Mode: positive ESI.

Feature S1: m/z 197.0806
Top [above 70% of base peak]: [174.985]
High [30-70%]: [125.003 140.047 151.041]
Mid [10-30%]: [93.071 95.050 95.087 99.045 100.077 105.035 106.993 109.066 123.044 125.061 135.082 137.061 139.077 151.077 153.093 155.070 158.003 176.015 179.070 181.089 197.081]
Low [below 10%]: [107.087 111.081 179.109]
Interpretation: Ion formula C10H13O4+; adduct and structure open. Much of the strong signal is not assigned to this ion. RT = 0.8 min

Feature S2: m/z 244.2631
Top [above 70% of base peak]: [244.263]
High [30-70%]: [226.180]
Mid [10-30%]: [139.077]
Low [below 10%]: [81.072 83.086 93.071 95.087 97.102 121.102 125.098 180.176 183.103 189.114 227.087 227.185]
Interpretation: Ion formula C15H34NO+; adduct and structure open. A better scan would help confirm this. RT = 4.5 min

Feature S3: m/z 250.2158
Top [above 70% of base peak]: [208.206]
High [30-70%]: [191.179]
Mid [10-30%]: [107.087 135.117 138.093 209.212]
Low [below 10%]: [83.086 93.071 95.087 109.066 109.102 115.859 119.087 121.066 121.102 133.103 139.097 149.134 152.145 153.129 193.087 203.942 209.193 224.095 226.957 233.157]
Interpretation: Ion formula probably C16H28NO+. Another ion of the same compound would help confirm this. RT = 4.7 min.
Assigned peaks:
208.206 = C14H26N+ (loss of C2H2O)
191.179 = C14H23+ (loss of C2H5NO)
152.145 = C10H18N+ (loss of C6H10O)
135.117 = C10H15+ (loss of C6H13NO)
121.102 = C9H13+ (loss of C7H15NO)
119.087 = C9H11+ (loss of C7H17NO)
109.102 = C8H13+ (loss of C8H15NO)
95.087 = C7H11+ (loss of C9H17NO)
83.086 = C6H11+ (loss of C10H17NO)

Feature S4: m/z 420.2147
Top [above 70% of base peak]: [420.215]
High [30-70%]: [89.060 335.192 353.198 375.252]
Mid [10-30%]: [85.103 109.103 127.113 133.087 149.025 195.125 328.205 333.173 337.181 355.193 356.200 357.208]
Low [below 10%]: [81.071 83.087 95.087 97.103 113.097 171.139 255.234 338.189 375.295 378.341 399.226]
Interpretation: [M+Na]+ of C24H31NO4; a weak lead is Diethylamino hydroxybenzoyl hexyl benzoate, CCCCCCOC(=O)c1ccccc1C(=O)c1ccc(N(CC)CC)cc1O or something close to it. Another ion of the same compound would help confirm this. RT = 5.7 min.
Assigned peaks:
420.215 = precursor
357.208 = C22H29O4+ (loss of C2H2NNa)
356.200 = C23H27NNaO+ (loss of CH2O2 + H2O)
337.181 = C22H25O3+ (loss of C2H6NNaO)
333.173 = C22H23NO2+•
328.205 = C22H27NNa+ (loss of C2H4O4)
195.125 = C11H17NO2+•
171.139 = C10H19O2+
113.097 = C7H13O+
95.087 = C7H11+
83.087 = C6H11+

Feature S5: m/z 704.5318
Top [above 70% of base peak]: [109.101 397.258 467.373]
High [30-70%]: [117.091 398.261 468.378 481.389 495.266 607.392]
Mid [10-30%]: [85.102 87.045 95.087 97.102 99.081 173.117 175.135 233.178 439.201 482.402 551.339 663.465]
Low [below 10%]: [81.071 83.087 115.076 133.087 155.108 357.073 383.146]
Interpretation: Fragments with one fitting formula: 117.091 C6H13O2+, 109.101 C8H13+, 99.081 C6H11O+. No formula scored well. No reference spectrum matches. RT = 6.2 min

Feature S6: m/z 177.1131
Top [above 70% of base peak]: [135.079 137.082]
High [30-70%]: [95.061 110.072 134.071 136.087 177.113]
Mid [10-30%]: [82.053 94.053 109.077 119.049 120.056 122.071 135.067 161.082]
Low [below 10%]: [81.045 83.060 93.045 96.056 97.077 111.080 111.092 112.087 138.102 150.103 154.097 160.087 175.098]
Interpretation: Ion formula C9H13N4+; adduct and structure open. A better scan would help confirm this. RT = 7.6 min.
Assigned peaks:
177.113 = precursor
161.082 = C8H9N4+ (loss of CH4)
160.087 = C9H10N3+ (loss of NH3)
150.103 = C8H12N3+ (loss of HCN)
138.102 = C7H12N3+ (loss of C2HN)
137.082 = C6H9N4+ (loss of C3H4)
136.087 = C7H10N3+ (loss of C2H3N)
135.079 = C7H9N3+•
135.067 = C6H7N4+ (loss of C3H6)
134.071 = C7H8N3+ (loss of C2H5N)
122.071 = C6H8N3+ (loss of C3H5N)
120.056 = C6H6N3+ (loss of C3H7N)
119.049 = C6H5N3+•
112.087 = C5H10N3+ (loss of C4H3N)
111.092 = C6H11N2+ (loss of C3H2N2)
110.072 = C5H8N3+ (loss of C4H5N)
109.077 = C6H9N2+ (loss of C3H4N2)
97.077 = C5H9N2+ (loss of C4H4N2)
96.056 = C4H6N3+ (loss of C5H7N)
95.061 = C5H7N2+ (loss of C4H6N2)
94.053 = C5H6N2+•
93.045 = C5H5N2+ (loss of C4H8N2)
83.060 = C4H7N2+ (loss of C5H6N2)
81.045 = C4H5N2+ (loss of C5H8N2)

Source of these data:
Mass spectrometer: Orbitrap (Q-Exactive)
Study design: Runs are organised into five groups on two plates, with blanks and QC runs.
This injection: run type: blank
